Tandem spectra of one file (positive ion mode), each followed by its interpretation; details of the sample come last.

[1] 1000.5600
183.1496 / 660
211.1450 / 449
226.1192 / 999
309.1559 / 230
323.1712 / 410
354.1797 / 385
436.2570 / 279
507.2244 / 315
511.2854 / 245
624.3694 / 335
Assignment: Formula: undetermined. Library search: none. It comes off at 5.0 min.

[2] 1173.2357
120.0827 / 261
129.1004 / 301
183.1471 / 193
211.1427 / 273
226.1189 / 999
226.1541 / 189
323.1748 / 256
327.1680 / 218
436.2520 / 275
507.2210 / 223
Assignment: Formula: undetermined. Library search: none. It comes off at 5.1 min.

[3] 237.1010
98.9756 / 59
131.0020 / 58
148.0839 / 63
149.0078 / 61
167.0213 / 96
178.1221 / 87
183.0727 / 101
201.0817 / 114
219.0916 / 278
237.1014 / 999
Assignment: Best ion formula, uncertain: C15H13N2O+. A better scan would help confirm this. It comes off at 5.2 min.

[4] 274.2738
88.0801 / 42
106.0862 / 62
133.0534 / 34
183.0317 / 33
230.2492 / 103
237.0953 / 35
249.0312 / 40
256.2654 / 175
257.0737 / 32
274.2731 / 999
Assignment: Best ion formula, uncertain: C16H36NO2+. It comes off at 5.3 min.

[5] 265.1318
185.0417 / 26
211.0998 / 234 [C14H13NO+•]
212.1041 / 72
229.1116 / 229
243.0500 / 24
245.0709 / 23
247.1218 / 467 [C17H15N2+ (H2O lost)]
248.1265 / 79
259.1338 / 32
265.1324 / 999 [C17H17N2O+ precursor]
Assignment: Best ion formula, uncertain: C17H17N2O+. A better scan would help confirm this. (p = 0.74). It comes off at 6.1 min.

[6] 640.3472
122.0642 / 145
137.0990 / 96
188.0907 / 326 [C8H14NO4+]
220.0431 / 133
294.0662 / 97
337.2760 / 999 [C24H35N+•]
338.2759 / 230
538.2866 / 198
556.3052 / 221 [C28H47NO8P+ (CH8O4 lost)]
557.3026 / 120
Assignment: Tentatively Hexosyl LPE 18:2, CCCCCC=CCC=CCCCCCCCC(=O)OC(CO)COP(=O)(O)OCCNC1OC(CO)C(O)C(O)C1O or a related isomer (C29H54NO12P, [M+H]+). Likely class: Glycerophospholipids. (p = 0.54). It comes off at 6.2 min.
Chance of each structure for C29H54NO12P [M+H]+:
Hexosyl LPE 18:2, CCCCCC=CCC=CCCCCCCCC(=O)OC(CO)COP(=O)(O)OCCNC1OC(CO)C(O)C(O)C1O (0.24)
CCCCCC=CCC=CCCCCCCCC(=O)OC(CO)COP(=O)(O)OCCNCC1(O)OCC(O)C(O)C1O (0.08)
CCCCCC=CCC=CCCCCCCCC(=O)OCC(O)COP(=O)(O)OCCNCC1(O)OCC(O)C(O)C1O (0.07)
none of these (0.61)

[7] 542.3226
104.1059 / 158
125.0042 / 114
146.9820 / 147
184.0739 / 999 [C5H15NO4P+]
206.0867 / 72
275.1539 / 97
331.1851 / 69
483.2466 / 534
484.2467 / 200 [C24H39NO7P+ (C4H10 lost)]
527.3325 / 71
Assignment: Tentatively the lipid LPC 20:5 (C28H48NO7P, [M+H]+). (p = 0.69). It comes off at 6.3 min.

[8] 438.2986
98.9863 / 100
138.9797 / 82 [C2H4O5P+]
155.0078 / 138
266.2842 / 999 [C18H36N+]
267.2802 / 196
284.2916 / 153
285.2944 / 148
345.1982 / 91
419.1726 / 80
438.3028 / 120 [C21H45NO6P+ precursor]
Assignment: Tentatively the lipid LPE O-16:1 (C21H44NO6P, [M+H]+). (p = 0.59). It comes off at 6.7 min.

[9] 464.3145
155.0076 / 69
292.3004 / 999 [C20H38N+]
293.3015 / 215
301.1686 / 73
310.3101 / 316 [C20H40NO+]
311.3096 / 90
321.6750 / 73
337.1971 / 84
390.2686 / 63
446.3010 / 63 [C23H45NO5P+ (H2O lost)]
Assignment: Tentatively the lipid LPE O-18:2 (C23H46NO6P, [M+H]+). (p = 0.66). It comes off at 6.8 min.

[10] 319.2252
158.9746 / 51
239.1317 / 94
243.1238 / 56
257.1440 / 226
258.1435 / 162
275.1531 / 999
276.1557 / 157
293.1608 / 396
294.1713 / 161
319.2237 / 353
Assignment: Best ion formula, uncertain: C18H32NaO3+. Another ion of the same compound would help confirm this. Some main peaks are unassigned, so the spectrum may be mixed. It comes off at 6.9 min.

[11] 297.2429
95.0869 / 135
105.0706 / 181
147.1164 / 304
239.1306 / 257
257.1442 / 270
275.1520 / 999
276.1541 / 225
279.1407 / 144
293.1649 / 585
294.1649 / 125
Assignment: Composition C18H33O3+; not identified further. A better scan would help confirm this. Some main peaks are unassigned, so the spectrum may be mixed. It comes off at 7.0 min.

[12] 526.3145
98.9867 / 107
155.0083 / 130
167.9790 / 130
173.0199 / 78 [C3H10O6P+]
184.0755 / 348 [C12H10NO+]
242.0442 / 79
341.3054 / 999 [C21H41O3+]
342.3102 / 205
354.3059 / 93
465.2335 / 354
Assignment: Tentatively the lipid LPS 18:0 (C24H48NO9P, [M+H]+). (p = 0.60). It comes off at 7.1 min.

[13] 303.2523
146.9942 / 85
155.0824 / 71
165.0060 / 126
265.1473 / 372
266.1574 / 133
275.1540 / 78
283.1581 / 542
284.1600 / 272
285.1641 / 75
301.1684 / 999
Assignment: Composition C17H35O4+; not identified further. A better scan would help confirm this. Some main peaks are unassigned, so the spectrum may be mixed. It comes off at 7.2 min.

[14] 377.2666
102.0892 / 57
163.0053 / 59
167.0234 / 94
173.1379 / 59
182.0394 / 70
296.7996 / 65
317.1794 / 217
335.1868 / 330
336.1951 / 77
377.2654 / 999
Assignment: Composition C21H38NaO4+; not identified further. Another ion of the same compound would help confirm this. It comes off at 7.7 min.

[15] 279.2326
79.0570 / 228
81.0718 / 212
93.0708 / 340 [C7H9+]
95.0856 / 999 [C7H11+]
105.0700 / 227 [C8H9+]
107.0868 / 186
109.1013 / 589 [C8H13+]
123.1171 / 298 [C9H15+]
131.0857 / 169 [C10H11+]
145.0994 / 188
Assignment: Composition C18H31O2+; not identified further. A better scan would help confirm this. (p = 0.98). It comes off at 7.7 min.

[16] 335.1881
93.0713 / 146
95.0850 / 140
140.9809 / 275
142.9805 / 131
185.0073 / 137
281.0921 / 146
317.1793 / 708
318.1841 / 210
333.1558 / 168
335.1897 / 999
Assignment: By mass alone: 95.0850 C7H11+. Formula: undetermined. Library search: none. It comes off at 7.8 min.

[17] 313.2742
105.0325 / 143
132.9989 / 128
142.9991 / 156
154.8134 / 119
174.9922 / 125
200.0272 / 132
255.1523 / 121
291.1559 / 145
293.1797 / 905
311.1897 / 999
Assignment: Best ion formula, uncertain: C19H37O3+. Another ion of the same compound would help confirm this. Some main peaks are unassigned, so the spectrum may be mixed. It comes off at 7.9 min.

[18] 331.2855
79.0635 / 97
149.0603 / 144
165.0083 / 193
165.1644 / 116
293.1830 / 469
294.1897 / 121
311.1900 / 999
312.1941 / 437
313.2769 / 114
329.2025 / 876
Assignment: Composition C19H39O4+; not identified further. A better scan would help confirm this. Some main peaks are unassigned, so the spectrum may be mixed. It comes off at 7.9 min.

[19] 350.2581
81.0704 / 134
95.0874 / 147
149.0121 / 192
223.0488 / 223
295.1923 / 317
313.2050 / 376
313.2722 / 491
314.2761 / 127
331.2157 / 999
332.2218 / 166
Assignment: By mass alone: 81.0704 C6H9+. Formula: undetermined. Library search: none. It comes off at 8.0 min.

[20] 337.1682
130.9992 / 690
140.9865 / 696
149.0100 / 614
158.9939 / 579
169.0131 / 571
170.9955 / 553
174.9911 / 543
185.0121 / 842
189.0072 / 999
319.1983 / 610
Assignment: Reads as metal adduct ion. A better scan would help confirm this. (p = 0.59). It comes off at 8.1 min.

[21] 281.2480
95.0863 / 872 [C7H11+]
105.0699 / 555 [C8H9+]
107.0859 / 809 [C8H11+]
109.1017 / 810 [C8H13+]
119.0843 / 999
121.1007 / 462 [C9H13+]
133.1002 / 587
147.1171 / 603 [C11H15+]
161.1329 / 390
245.2256 / 415 [C18H29+ (2 H2O lost)]
Assignment: Composition C18H33O2+; not identified further. (p = 1.00). It comes off at 8.1 min.

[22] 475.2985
128.0078 / 61
151.9855 / 78
231.0121 / 74
251.0474 / 999 [C12H12O4P+]
252.0501 / 186
253.0507 / 102
307.1081 / 753 [C16H20O4P+]
308.1149 / 135
363.1740 / 737
364.1850 / 95
Assignment: [M+H]+ of C28H43O4P; best candidate, uncertain: bis(2,4-ditert-butylphenyl) hydrogen phosphate, CC(C)(C)c1ccc(OP(=O)(O)Oc2ccc(C(C)(C)C)cc2C(C)(C)C)c(C(C)(C)C)c1. A better scan would help confirm this. (p = 0.53). It comes off at 8.2 min.
Chance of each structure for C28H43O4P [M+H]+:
bis(2,4-ditert-butylphenyl) hydrogen phosphate, CC(C)(C)c1ccc(OP(=O)(O)Oc2ccc(C(C)(C)C)cc2C(C)(C)C)c(C(C)(C)C)c1 (0.53)
none of these (0.47)

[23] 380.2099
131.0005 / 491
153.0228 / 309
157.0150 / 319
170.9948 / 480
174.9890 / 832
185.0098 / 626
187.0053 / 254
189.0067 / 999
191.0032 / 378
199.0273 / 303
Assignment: Reads as metal adduct ion. (p = 0.60). It comes off at 8.5 min.

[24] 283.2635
91.0552 / 436
93.0704 / 999 [C7H9+]
95.0854 / 638 [C7H11+]
97.0639 / 318 [C6H9O+]
107.0851 / 838 [C8H11+]
109.1018 / 376 [C8H13+]
121.1004 / 623 [C9H13+]
125.0966 / 337 [C8H13O+]
135.1186 / 667
149.1313 / 856
Assignment: C18H35O2+; most likely C18H34O2 as [M+H]+. No structure assigned. (p = 0.84). It comes off at 8.5 min.

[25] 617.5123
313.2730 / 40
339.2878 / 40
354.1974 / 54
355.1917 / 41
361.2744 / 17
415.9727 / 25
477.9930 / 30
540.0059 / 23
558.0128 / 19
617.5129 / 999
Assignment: Composition C37H70NaO5+; not identified further. A better scan would help confirm this. It comes off at 8.5 min.

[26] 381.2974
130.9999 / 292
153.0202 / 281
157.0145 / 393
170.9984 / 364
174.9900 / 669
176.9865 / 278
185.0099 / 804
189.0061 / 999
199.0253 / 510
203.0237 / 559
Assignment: Formula: undetermined. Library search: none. It comes off at 8.5 min.

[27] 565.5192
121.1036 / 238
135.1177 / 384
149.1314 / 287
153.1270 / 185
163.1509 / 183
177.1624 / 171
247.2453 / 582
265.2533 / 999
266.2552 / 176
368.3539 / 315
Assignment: Composition C36H69O4+; not identified further. A better scan would help confirm this. It comes off at 8.6 min.

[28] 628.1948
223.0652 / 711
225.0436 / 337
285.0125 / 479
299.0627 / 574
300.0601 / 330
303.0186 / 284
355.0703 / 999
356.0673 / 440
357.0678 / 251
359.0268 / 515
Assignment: Reads as siloxane background ion. (p = 0.95). It comes off at 9.0 min.

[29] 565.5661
281.2972 / 144
282.2800 / 999 [C18H36NO+]
283.2867 / 189
284.2892 / 46
299.3079 / 168
309.3265 / 143 [C20H41N2+]
310.3109 / 876 [C20H40NO+]
311.3143 / 142
327.3356 / 203 [C20H43N2O+]
328.3391 / 45
Assignment: [M+H]+ of C36H72N2O2; probably N-[2-(hexadecanoylamino)ethyl]octadecanamide, CCCCCCCCCCCCCCCCCC(=O)NCCNC(=O)CCCCCCCCCCCCCCC or a near isomer. (p = 0.72). It comes off at 9.2 min.
Chance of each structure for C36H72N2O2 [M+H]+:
N-[2-(hexadecanoylamino)ethyl]octadecanamide, CCCCCCCCCCCCCCCCCC(=O)NCCNC(=O)CCCCCCCCCCCCCCC (0.72)
none of these (0.28)

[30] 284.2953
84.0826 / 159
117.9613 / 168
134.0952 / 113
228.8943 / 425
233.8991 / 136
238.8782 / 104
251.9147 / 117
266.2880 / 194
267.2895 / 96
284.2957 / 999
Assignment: Best ion formula, uncertain: C18H38NO+. It comes off at 9.3 min.

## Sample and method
Species: Homo sapiens
MS platform: maXis
Sample metadata: method: positive ESI, C18 RP-UPLC, maXis Impact, 5 uL injection; clinical group: healthy; extract: methanol-water (4:1); material: breast milk
Repository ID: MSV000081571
